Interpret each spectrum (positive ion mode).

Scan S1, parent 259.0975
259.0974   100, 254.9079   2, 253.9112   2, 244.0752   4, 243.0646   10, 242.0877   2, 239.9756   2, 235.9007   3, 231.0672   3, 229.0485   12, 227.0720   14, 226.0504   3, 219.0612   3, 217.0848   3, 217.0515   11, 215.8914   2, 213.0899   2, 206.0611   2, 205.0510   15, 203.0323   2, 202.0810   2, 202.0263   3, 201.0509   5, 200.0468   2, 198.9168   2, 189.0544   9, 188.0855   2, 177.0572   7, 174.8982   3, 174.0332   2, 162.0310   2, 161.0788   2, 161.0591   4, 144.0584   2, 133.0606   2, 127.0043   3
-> Composition C15H15O4+; not identified further. Retention time: 12.0 min.

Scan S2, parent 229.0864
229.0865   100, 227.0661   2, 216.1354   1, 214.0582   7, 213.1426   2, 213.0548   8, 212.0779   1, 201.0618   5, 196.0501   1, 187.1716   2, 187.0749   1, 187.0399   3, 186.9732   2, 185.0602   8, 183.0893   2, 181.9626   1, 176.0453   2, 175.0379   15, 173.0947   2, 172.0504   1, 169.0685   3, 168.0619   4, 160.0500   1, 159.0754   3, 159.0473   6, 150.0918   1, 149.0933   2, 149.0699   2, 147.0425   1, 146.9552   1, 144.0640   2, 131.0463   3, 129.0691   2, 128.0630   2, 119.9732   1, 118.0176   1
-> Composition C14H13O3+; not identified further. This scan alone may not settle the call. Retention time: 12.1 min.

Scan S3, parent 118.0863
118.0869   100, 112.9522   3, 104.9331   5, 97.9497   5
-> Composition C5H12NO2+; not identified further. This scan alone may not settle the call. Retention time: 12.1 min.

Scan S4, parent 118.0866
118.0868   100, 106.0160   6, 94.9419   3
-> Best ion formula, uncertain: C5H12NO2+. This scan alone may not settle the call. Retention time: 12.2 min.

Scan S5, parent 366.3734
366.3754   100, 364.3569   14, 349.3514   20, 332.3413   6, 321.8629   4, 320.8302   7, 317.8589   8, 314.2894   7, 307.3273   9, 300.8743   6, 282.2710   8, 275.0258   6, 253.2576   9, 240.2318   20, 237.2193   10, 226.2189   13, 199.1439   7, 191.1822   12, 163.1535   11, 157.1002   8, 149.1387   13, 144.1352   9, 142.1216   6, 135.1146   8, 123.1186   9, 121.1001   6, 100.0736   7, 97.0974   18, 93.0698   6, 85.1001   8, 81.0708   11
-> Best ion formula, uncertain: C24H48NO+. This scan alone may not settle the call. Retention time: 12.2 min.

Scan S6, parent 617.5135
617.5147   100 [C37H70NaO5+ (precursor)], 615.5847   7, 615.4830   7, 614.4603   6, 610.0624   7, 604.5480   7, 601.4881   6, 600.5029   9, 599.5031   36 [C37H68NaO4+], 580.7924   8, 512.4365   6, 461.3546   6, 388.3521   14, 340.2971   13, 339.2894   69 [C21H39O3+], 336.2646   23, 335.2560   37 [C19H36NaO3+], 317.2249   7, 308.2202   6, 282.8849   6, 265.1717   11, 261.2213   31 [C18H29O+], 261.1908   7, 243.2085   13, 219.1775   8, 209.1509   6 [C11H22NaO2+], 177.1643   10 [C13H21+], 175.1473   8, 149.1345   13, 145.1061   8, 135.1106   8, 131.0847   9, 123.1198   12, 121.1002   18, 81.0636   7, 79.0539   6 [C6H7+]
-> C37H70NaO5+; most likely C37H70O5 as [M+Na]+. No structure assigned. Retention time: 12.2 min.

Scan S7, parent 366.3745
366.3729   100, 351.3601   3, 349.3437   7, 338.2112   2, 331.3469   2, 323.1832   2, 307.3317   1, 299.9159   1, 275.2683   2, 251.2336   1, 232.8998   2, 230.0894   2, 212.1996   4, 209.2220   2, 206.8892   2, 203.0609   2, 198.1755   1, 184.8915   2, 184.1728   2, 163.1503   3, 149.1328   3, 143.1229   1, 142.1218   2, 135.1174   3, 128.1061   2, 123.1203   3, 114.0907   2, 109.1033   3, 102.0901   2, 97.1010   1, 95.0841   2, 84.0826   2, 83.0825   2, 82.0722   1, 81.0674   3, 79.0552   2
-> Best ion formula, uncertain: C24H48NO+. Retention time: 12.2 min.

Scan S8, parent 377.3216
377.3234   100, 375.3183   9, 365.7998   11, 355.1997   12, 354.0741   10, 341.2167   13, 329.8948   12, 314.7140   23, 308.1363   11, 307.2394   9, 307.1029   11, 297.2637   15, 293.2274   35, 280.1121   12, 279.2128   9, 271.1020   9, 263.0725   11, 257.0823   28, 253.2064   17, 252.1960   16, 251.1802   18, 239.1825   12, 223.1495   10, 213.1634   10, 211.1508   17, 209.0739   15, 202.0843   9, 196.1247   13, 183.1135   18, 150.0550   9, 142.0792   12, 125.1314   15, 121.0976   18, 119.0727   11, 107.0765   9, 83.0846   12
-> Small ions: 150.0550 C8H8NO2+, 121.0976 C4H13N2O2+. No confident formula. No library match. Retention time: 12.3 min.

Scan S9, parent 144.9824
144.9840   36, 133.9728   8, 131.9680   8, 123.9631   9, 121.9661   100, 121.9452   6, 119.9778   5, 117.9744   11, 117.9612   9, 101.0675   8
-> Reads as inorganic or metal-containing ion. Retention time: 12.3 min.

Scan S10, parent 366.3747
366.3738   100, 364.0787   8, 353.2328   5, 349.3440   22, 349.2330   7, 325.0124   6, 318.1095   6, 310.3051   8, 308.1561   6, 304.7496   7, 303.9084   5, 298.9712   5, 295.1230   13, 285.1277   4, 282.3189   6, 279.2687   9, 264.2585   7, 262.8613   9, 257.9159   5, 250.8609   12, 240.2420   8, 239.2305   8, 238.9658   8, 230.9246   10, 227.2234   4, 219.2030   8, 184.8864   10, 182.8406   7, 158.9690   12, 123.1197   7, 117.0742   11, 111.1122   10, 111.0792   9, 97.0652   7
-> Best ion formula, uncertain: C24H48NO+. This scan alone may not settle the call. Retention time: 12.3 min.

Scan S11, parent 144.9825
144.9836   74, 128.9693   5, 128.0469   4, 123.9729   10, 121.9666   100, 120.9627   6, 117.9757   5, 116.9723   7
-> Reads as inorganic or metal-containing ion. Retention time: 12.3 min.

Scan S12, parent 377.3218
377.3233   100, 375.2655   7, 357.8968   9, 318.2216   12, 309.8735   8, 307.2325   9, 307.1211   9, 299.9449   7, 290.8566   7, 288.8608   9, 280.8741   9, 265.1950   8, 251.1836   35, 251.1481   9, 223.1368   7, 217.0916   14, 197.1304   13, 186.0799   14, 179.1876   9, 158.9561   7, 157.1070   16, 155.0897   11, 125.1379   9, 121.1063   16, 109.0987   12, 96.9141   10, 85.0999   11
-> Best ion formula, uncertain: C28H41+. This scan alone may not settle the call. Some main peaks are unassigned, so the spectrum may be mixed. Retention time: 12.3 min.

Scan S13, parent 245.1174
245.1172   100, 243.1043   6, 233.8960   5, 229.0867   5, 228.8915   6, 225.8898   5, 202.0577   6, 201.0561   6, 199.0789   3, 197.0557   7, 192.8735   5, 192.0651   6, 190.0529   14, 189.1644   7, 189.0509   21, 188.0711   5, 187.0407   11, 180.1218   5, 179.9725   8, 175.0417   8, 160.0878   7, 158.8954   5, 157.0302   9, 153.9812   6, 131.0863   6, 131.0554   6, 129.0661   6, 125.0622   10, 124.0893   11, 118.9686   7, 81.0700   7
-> Best ion formula, uncertain: C15H17O3+. This scan alone may not settle the call. Retention time: 12.4 min.

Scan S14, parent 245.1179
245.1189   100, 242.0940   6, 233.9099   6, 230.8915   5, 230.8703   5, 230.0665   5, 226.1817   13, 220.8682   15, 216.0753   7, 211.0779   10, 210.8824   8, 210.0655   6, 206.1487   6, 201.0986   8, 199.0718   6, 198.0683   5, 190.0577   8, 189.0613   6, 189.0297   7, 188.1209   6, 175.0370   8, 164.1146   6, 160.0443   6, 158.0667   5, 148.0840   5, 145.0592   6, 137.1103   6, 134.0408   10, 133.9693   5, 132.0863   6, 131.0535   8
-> Best ion formula, uncertain: C15H17O3+. This scan alone may not settle the call. Retention time: 12.4 min.

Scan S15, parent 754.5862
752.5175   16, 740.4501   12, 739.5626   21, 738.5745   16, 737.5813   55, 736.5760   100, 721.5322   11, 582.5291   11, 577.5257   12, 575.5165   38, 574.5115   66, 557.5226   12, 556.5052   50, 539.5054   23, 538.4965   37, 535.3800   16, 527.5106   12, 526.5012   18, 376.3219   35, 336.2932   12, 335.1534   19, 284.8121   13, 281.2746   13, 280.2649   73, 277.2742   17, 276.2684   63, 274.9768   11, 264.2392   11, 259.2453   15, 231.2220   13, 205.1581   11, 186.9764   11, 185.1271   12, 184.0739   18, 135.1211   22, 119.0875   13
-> Best ion formula, uncertain: C43H80NO9+. Retention time: 12.5 min.

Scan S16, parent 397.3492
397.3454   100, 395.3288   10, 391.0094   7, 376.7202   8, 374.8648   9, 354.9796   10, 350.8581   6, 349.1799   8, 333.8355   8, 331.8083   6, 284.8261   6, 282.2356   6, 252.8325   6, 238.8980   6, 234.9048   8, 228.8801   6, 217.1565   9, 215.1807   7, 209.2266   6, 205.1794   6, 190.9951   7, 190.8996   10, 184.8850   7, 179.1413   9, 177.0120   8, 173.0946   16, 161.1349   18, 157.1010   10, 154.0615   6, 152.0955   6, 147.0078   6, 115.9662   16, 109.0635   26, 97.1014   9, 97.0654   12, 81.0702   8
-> Small ions: 157.1010 C12H13+, 154.0615 C6H8N3O2+, 97.1014 C7H13+, 97.0654 C6H9O+, 81.0702 C6H9+. No confident formula. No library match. Retention time: 12.5 min.

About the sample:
Sample origin: Citrus sinensis
MS platform: maXis 4G
Study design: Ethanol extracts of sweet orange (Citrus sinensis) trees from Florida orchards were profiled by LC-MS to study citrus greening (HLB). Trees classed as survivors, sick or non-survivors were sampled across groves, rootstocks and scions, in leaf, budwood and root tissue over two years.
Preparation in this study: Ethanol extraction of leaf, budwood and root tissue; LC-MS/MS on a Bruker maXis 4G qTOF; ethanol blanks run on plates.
Extract: ethanol
Strain: Parson Brown scion
Health: Survivor
Disease rating: 2
Genotype: rootstock Sour Orange
Setting: orchard grove
Material: Roots
Data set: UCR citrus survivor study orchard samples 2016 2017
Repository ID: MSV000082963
